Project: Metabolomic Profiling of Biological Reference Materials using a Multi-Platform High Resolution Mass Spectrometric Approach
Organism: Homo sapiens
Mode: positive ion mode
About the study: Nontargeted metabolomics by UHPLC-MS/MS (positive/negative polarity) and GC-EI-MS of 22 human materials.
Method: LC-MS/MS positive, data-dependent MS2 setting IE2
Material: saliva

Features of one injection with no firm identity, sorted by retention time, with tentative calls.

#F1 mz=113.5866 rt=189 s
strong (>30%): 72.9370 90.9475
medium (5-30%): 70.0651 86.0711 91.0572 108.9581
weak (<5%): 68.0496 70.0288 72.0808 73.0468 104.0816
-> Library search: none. No confident formula.

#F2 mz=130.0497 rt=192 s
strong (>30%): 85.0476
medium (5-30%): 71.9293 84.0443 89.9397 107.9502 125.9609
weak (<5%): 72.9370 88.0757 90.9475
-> Ion formula C5H8NO3+; adduct and structure open. Much of the strong signal is not assigned to this ion.

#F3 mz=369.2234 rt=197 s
strong (>30%): 369.2237 [precursor]
medium (5-30%): 70.0650 [C4H8N+] 112.0868 [C5H10N3+] 157.1082 [C6H13N4O+] 213.1230 [C10H17N2O3+] 254.1608 [C11H20N5O2+] 351.2130 [C16H27N6O3+ (loss of H2O)] 352.1969 [C16H26N5O4+ (loss of NH3)]
weak (<5%): 60.0558 98.0601 [C5H8NO+] 116.0704 [C5H10NO2+] 126.0548 [C6H8NO2+] 140.0815 [C6H10N3O+] 167.1179 [C9H15N2O+] 175.1193 [C6H15N4O2+] 194.1289 195.1125 [C10H15N2O2+] 209.1401 [C10H17N4O+] 213.1436 237.1345 [C11H17N4O2+] 238.1664 248.1764 255.1444 [C11H19N4O3+] 272.1710 [C11H22N5O3+ (loss of C5H7NO)] 290.1972 [C15H24N5O+ (loss of CH5NO3)] 307.2224 310.1758 [C15H24N3O4+ (loss of CH5N3)] 333.2021 [C16H25N6O2+ (loss of 2 H2O)]
-> Likely H-arg-pro-pro-oh sulfate salt, NC(N)=NCCCC(N)C(=O)N1CCCC1C(=O)N1CCCC1C(=O)O or a close isomer (C16H28N6O4, [M+H]+). Class: Polypeptides.
Possible structures for C16H28N6O4 [M+H]+ (probability): H-arg-pro-pro-oh sulfate salt, NC(N)=NCCCC(N)C(=O)N1CCCC1C(=O)N1CCCC1C(=O)O, p=0.77; none of these, p=0.23

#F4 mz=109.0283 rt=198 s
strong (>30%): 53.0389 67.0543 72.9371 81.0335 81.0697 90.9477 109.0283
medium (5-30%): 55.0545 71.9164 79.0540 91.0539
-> Ion formula C6H5O2+; adduct and structure open.

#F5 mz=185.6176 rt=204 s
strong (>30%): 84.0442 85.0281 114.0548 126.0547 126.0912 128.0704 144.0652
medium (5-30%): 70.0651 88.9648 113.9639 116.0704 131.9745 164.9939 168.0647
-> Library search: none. No confident formula.

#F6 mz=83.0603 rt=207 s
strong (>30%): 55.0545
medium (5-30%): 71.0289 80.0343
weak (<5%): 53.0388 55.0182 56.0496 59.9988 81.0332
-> Ion C4H7N2+, likely [M+H]+ of C4H6N2; structure open.

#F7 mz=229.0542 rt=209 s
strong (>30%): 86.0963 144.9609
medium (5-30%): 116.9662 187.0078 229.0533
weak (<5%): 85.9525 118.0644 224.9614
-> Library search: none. No confident formula. Precursor loses C3H6 to 187.0078.

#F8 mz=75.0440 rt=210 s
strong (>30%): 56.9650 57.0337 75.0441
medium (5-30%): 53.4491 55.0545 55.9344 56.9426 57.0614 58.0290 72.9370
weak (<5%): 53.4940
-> Ion C3H7O2+, likely [M+H]+ of C3H6O2; structure open. Much of the strong signal is not assigned to this ion.

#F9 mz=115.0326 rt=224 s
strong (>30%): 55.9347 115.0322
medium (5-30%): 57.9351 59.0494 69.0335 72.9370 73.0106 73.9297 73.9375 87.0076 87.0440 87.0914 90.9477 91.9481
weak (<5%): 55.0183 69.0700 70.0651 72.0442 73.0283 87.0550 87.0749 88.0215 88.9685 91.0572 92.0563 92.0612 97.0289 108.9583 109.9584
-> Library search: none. No confident formula.

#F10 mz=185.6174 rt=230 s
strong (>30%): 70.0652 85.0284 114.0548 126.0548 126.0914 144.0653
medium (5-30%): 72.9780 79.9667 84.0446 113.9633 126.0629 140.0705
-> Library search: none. No confident formula.

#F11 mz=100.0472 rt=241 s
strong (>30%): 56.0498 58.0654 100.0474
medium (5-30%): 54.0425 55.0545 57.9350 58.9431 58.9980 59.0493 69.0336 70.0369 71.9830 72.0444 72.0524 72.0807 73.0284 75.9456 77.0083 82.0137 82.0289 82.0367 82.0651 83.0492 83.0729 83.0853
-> Tentative composition C5H7O2+. The selected precursor is its M+1 isotope peak.

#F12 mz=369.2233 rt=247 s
strong (>30%): 369.2236 [precursor]
medium (5-30%): 70.0649 [C4H8N+] 112.0867 [C5H10N3+] 157.1082 [C6H13N4O+] 213.1229 [C10H17N2O3+] 254.1606 [C11H20N5O2+] 351.2131 [C16H27N6O3+ (loss of H2O)] 352.1970 [C16H26N5O4+ (loss of NH3)]
weak (<5%): 98.0599 [C5H8NO+] 105.0306 114.0013 116.0705 [C5H10NO2+] 123.1155 126.0548 [C6H8NO2+] 135.1160 [C10H15+] 140.0813 [C6H10N3O+] 147.1170 [C11H15+] 167.1180 [C9H15N2O+] 175.1191 [C6H15N4O2+] 195.1122 [C10H15N2O2+] 209.1395 [C10H17N4O+] 220.9717 237.1333 [C11H17N4O2+] 248.1753 [C14H22N3O+] 254.1348 255.1448 [C11H19N4O3+] 272.1707 [C11H22N5O3+ (loss of C5H7NO)] 290.1950 307.2222 310.1754 [C15H24N3O4+ (loss of CH5N3)] 333.2030 [C16H25N6O2+ (loss of 2 H2O)] 350.9031
-> [M+H]+ of C16H28N6O4; a weak lead is H-arg-pro-pro-oh sulfate salt, NC(N)=NCCCC(N)C(=O)N1CCCC1C(=O)N1CCCC1C(=O)O or something close to it. Class: Polypeptides.
Possible structures for C16H28N6O4 [M+H]+ (probability): H-arg-pro-pro-oh sulfate salt, NC(N)=NCCCC(N)C(=O)N1CCCC1C(=O)N1CCCC1C(=O)O, p=0.44; none of these, p=0.56

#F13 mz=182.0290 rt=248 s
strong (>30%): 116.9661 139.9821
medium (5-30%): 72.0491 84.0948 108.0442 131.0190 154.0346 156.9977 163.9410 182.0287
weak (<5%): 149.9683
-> Reads as inorganic or metal-containing ion.

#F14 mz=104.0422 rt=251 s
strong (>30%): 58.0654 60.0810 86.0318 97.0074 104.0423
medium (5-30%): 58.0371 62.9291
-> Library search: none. No confident formula. Precursor loses H2O to 86.0318, CH2O2 to 58.0371. Low-mass fragments fit 58.0654 C3H8N+.

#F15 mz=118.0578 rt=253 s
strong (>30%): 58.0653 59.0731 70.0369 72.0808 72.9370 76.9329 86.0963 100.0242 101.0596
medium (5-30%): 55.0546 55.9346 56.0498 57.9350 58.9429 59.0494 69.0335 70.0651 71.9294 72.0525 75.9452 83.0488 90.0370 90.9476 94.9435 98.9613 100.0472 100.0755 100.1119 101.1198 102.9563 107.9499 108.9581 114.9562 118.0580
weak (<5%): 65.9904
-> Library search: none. No confident formula. Precursor loses H2O to 100.0472, CH2O2 to 72.0525. Low-mass fragments fit 72.0808 C4H10N+, 70.0651 C4H8N+, 58.0653 C3H8N+, 56.0498 C3H6N+, 55.0546 C4H7+.
